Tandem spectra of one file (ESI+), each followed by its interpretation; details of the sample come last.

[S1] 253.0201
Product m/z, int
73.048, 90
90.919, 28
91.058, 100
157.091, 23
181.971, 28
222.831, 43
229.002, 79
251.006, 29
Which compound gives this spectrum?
Reads as siloxane background ion. This scan alone may not settle the call. Elutes at 859 s.

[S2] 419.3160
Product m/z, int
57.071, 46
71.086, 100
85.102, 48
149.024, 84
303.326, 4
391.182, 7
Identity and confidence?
Ion C26H43O4+, likely [M+H]+ of C26H42O4; structure open. Class: Benzene and substituted derivatives. Elutes at 862 s.
Peak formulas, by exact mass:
149.024: C8H5O3+
85.102: C6H13+
71.086: C5H11+
57.071: C4H9+
Ranked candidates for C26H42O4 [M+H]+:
0.30 Diisononyl phthalate, CC(C)CCCCCCOC(=O)c1ccccc1C(=O)OCCCCCCC(C)C
0.05 Bis(3,5,5-trimethylhexyl) phthalate, CC(CCOC(=O)c1ccccc1C(=O)OCCC(C)CC(C)(C)C)CC(C)(C)C
0.03 bis(2,4-dimethylheptyl) benzene-1,2-dicarboxylate, CCCC(C)CC(C)COC(=O)c1ccccc1C(=O)OCC(C)CC(C)CCC
0.62 not listed

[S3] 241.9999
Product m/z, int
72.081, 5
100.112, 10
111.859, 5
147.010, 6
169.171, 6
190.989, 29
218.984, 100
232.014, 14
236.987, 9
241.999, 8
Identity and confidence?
Reads as inorganic or metal-containing ion. Elutes at 863 s.

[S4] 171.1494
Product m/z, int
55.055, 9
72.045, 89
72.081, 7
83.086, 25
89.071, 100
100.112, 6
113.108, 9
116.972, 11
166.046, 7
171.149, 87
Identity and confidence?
Ion C9H19N2O+, likely [M+H]+ of C9H18N2O; structure open. Elutes at 864 s.
Peak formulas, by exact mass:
171.149: C9H19N2O+ (precursor)
113.108: C6H13N2+ (C3H6O lost)
100.112: C6H14N+ (C3H5NO lost)
89.071: C3H9N2O+ (C6H10 lost)
83.086: C6H11+ (C3H8N2O lost)
72.081: C4H10N+ (C5H9NO lost)
72.045: C3H6NO+ (C6H13N lost)
55.055: C4H7+
Ranked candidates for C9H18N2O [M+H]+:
0.14 3-Cyclohexyl-1,1-dimethylurea, CN(C)C(=O)NC1CCCCC1
0.86 not listed

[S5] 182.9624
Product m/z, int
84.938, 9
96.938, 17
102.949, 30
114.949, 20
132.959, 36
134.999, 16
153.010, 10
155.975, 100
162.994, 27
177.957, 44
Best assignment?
Reads as inorganic or metal-containing ion. Elutes at 865 s.

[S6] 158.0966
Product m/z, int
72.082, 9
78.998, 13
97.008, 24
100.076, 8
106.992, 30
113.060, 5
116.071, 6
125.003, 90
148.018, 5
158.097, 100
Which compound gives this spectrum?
No confident match or formula. Elutes at 865 s.

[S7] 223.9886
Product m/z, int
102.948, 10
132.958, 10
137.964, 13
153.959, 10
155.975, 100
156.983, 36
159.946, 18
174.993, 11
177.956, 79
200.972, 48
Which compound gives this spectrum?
Reads as inorganic or metal-containing ion. Elutes at 872 s.

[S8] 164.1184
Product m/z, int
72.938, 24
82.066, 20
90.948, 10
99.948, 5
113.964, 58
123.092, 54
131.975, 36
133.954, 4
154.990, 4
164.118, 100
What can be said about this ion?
The ion is C9H14N3+. This scan alone may not settle the call. Elutes at 876 s.

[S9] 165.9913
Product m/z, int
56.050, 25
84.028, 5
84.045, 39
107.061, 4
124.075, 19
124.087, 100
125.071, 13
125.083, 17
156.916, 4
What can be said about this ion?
Reads as inorganic or metal-containing ion. This scan alone may not settle the call. Elutes at 877 s.

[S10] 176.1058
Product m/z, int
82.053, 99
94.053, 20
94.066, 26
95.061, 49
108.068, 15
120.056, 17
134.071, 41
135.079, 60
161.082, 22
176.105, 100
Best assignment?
Fragments with one fitting formula: 134.071 C7H8N3+, 120.056 C6H6N3+, 94.066 C6H8N+. Elutes at 879 s.

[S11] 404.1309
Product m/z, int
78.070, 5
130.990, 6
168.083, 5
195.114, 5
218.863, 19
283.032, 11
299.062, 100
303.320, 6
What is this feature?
Reads as siloxane background ion. Elutes at 882 s.

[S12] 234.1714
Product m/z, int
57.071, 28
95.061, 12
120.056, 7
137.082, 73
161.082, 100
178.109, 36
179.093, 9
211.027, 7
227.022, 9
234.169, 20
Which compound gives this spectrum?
Ion C12H20N5+, likely [M+H]+ of C12H19N5; structure open. Elutes at 885 s.
Peak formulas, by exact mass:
178.109: C8H12N5+ (C4H8 lost)
161.082: C8H9N4+ (C4H11N lost)
137.082: C6H9N4+ (C6H11N lost)
120.056: C6H6N3+
95.061: C5H7N2+
57.071: C4H9+

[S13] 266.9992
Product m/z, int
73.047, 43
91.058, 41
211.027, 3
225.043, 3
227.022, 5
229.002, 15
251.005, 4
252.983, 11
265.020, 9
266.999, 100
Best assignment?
Reads as metal adduct ion. Elutes at 886 s.

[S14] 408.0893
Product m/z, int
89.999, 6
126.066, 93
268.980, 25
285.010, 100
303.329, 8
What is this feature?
Reads as siloxane background ion. Elutes at 888 s.

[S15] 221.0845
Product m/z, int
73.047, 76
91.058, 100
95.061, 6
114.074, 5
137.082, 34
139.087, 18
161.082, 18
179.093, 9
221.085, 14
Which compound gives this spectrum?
Reads as metal adduct ion. Elutes at 889 s.

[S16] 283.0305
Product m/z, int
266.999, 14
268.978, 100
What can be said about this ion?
Reads as inorganic or metal-containing ion. Elutes at 891 s.

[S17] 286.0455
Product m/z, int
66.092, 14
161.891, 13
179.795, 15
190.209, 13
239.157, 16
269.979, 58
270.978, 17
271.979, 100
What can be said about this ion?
Reads as inorganic or metal-containing ion. This scan alone may not settle the call. Elutes at 892 s.

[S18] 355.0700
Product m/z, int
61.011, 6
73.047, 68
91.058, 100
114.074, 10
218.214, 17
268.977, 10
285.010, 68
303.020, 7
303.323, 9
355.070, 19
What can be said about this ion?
Reads as siloxane background ion. Elutes at 894 s.

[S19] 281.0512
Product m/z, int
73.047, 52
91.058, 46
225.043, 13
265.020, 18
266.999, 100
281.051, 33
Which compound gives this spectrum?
Reads as siloxane background ion. Elutes at 895 s.

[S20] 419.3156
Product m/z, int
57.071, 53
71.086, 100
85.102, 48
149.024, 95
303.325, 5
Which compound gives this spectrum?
Ion C26H43O4+, likely [M+H]+ of C26H42O4; structure open. Class: Benzene and substituted derivatives. Elutes at 895 s.
Peak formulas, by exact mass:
149.024: C8H5O3+
85.102: C6H13+
71.086: C5H11+
57.071: C4H9+
Ranked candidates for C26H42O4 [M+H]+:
0.30 Diisononyl phthalate, CC(C)CCCCCCOC(=O)c1ccccc1C(=O)OCCCCCCC(C)C
0.05 Bis(3,5,5-trimethylhexyl) phthalate, CC(CCOC(=O)c1ccccc1C(=O)OCCC(C)CC(C)(C)C)CC(C)(C)C
0.03 bis(2,4-dimethylheptyl) benzene-1,2-dicarboxylate, CCCC(C)CC(C)COC(=O)c1ccccc1C(=O)OCC(C)CC(C)CCC
0.62 not listed

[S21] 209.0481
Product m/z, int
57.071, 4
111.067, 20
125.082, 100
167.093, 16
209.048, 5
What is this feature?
Fragments with one fitting formula: 111.067 C4H7N4+. Elutes at 897 s.

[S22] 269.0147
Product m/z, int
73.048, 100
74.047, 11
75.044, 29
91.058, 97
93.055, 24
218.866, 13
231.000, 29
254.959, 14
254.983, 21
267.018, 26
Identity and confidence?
No confident match or formula. Elutes at 899 s.

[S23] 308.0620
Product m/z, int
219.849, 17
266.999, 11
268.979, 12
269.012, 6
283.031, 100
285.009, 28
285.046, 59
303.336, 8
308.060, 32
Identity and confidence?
Reads as metal adduct ion. Elutes at 901 s.

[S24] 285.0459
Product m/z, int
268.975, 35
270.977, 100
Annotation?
Reads as inorganic or metal-containing ion. Elutes at 906 s.

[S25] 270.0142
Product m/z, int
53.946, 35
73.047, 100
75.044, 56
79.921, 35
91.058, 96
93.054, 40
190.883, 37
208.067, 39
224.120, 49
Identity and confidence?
Reads as siloxane background ion. This scan alone may not settle the call. Elutes at 906 s.

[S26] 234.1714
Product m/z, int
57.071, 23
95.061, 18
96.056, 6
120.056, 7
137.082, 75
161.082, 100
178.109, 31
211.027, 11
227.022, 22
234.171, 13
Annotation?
Ion C12H20N5+, likely [M+H]+ of C12H19N5; structure open. Elutes at 908 s.
Peak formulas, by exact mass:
234.171: C12H20N5+ (precursor)
178.109: C8H12N5+ (C4H8 lost)
161.082: C8H9N4+ (C4H11N lost)
137.082: C6H9N4+ (C6H11N lost)
120.056: C6H6N3+
96.056: C4H6N3+
95.061: C5H7N2+
57.071: C4H9+

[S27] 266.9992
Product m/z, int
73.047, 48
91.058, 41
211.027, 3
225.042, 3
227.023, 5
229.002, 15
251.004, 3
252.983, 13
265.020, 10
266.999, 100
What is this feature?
Reads as metal adduct ion. Elutes at 913 s.

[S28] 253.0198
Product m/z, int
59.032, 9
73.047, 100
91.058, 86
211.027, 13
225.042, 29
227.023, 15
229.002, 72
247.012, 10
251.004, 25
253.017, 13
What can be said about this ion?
Reads as iron adduct ion (FeC7H17O4S+). Elutes at 915 s.

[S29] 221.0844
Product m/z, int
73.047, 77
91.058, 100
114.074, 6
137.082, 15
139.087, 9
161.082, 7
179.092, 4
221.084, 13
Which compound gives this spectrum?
Reads as metal adduct ion. Elutes at 916 s.

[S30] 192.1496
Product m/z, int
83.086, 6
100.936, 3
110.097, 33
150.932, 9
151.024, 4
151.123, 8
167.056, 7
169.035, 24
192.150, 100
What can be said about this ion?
Tentative composition C11H18N3+. Elutes at 920 s.
Peak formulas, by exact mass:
192.150: C11H18N3+ (precursor)
151.123: C9H15N2+ (C2H3N lost)
110.097: C7H12N+ (C4H6N2 lost)
83.086: C6H11+
Ranked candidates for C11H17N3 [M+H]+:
0.14 2-cyclohexyl-4,6-dimethyl-1,3,5-triazine, Cc1nc(C)nc(C2CCCCC2)n1
0.86 not listed

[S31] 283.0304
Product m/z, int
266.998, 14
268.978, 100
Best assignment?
Reads as inorganic or metal-containing ion. Elutes at 921 s.

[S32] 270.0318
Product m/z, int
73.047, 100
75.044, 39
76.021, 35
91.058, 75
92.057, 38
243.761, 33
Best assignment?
Reads as siloxane background ion. Elutes at 926 s.

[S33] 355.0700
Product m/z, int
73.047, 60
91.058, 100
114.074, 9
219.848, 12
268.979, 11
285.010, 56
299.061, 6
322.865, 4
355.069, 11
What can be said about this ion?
Reads as siloxane background ion. Elutes at 927 s.

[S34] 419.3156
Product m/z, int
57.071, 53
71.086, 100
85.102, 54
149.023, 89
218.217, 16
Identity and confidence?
Ion C26H43O4+, likely [M+H]+ of C26H42O4; structure open. Class: Benzene and substituted derivatives. Elutes at 928 s.
Peak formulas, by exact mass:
149.023: C8H5O3+
85.102: C6H13+
71.086: C5H11+
57.071: C4H9+
Ranked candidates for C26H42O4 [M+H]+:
0.30 Diisononyl phthalate, CC(C)CCCCCCOC(=O)c1ccccc1C(=O)OCCCCCCC(C)C
0.05 Bis(3,5,5-trimethylhexyl) phthalate, CC(CCOC(=O)c1ccccc1C(=O)OCCC(C)CC(C)(C)C)CC(C)(C)C
0.03 bis(2,4-dimethylheptyl) benzene-1,2-dicarboxylate, CCCC(C)CC(C)COC(=O)c1ccccc1C(=O)OCC(C)CC(C)CCC
0.62 not listed

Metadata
Source given for the study: environmental samples
Mass spectrometer: Q Exactive HF
Preparation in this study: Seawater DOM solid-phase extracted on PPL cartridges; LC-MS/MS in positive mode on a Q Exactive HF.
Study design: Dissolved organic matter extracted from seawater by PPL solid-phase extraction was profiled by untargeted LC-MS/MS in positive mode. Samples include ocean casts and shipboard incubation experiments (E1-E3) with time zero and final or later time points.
Extract: PPL solid-phase extraction
Material: seawater dissolved organic matter
Setting: incubation experiment E3
Method: LC-MS/MS positive mode, Q Exactive HF
Project: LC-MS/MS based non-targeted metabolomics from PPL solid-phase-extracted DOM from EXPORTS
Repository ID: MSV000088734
